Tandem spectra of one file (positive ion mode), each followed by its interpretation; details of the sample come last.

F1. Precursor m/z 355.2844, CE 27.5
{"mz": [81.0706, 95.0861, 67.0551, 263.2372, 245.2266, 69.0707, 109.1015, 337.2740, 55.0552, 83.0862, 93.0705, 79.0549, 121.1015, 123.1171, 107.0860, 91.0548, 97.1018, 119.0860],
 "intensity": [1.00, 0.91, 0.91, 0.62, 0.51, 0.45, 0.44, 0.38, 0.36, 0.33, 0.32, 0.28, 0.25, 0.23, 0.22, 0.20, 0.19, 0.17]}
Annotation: Ion C21H39O4+, likely [M+H]+ of C21H38O4; structure open. (p = 0.97).
Peak formulas, by exact mass: 55.0552 C4H7+ | 67.0551 C5H7+ | 69.0707 C5H9+ | 79.0549 C6H7+ | 81.0706 C6H9+ | 83.0862 C6H11+ | 91.0548 C7H7+ | 93.0705 C7H9+ | 95.0861 C7H11+ | 97.1018 C7H13+ | 107.0860 C8H11+ | 109.1015 C8H13+ | 119.0860 C9H11+ | 121.1015 C9H13+ | 123.1171 C9H15+ | 245.2266 C18H29+ loss of C3H10O4 | 263.2372 C18H31O+ loss of C3H8O3 | 337.2740 C21H37O3+ loss of H2O

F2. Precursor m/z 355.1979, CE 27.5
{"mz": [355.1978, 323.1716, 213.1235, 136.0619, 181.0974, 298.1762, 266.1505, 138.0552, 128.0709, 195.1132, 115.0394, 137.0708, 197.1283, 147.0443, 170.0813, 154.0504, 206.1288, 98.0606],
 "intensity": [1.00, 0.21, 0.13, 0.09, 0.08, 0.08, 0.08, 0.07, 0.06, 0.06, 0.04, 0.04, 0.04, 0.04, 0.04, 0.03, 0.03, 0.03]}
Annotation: Losses from the precursor: CH4O to 323.1716. By mass alone: 170.0813 C8H12NO3+, 154.0504 C7H8NO3+, 138.0552 C7H8NO2+, 137.0708 C7H9N2O+, 136.0619 C5H6N5+, 128.0709 C6H10NO2+, 115.0394 C5H7O3+, 98.0606 C5H8NO+. Commonly read as 136.0619 (protonated adenine), though other structures fit.

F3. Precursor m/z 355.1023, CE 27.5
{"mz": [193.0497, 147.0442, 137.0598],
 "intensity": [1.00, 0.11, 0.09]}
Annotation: Tentatively Scopolin, COc1cc2ccc(=O)oc2cc1OC1OC(CO)C(O)C(O)C1O or a related isomer (C16H18O9, [M+H]+). Class: Coumarins and derivatives. (p = 0.61).
Peak formulas, by exact mass: 137.0598 C8H9O2+ | 147.0442 C9H7O2+ | 193.0497 C10H9O4+ loss of C6H10O5
Candidates for C16H18O9 [M+H]+, with the chance of each: Scopolin, COc1cc2ccc(=O)oc2cc1OC1OC(CO)C(O)C(O)C1O, p=61% | Magnolioside, COc1cc2oc(=O)ccc2cc1OC1OC(CO)C(O)C(O)C1O, p=5% | none of these, p=34%

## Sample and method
Study organism: Robinia pseudoacacia
Instrument: Q Exactive
Project: Reference metabolome of Robinia pseudoacacia, several tissues, redundant spectra removed
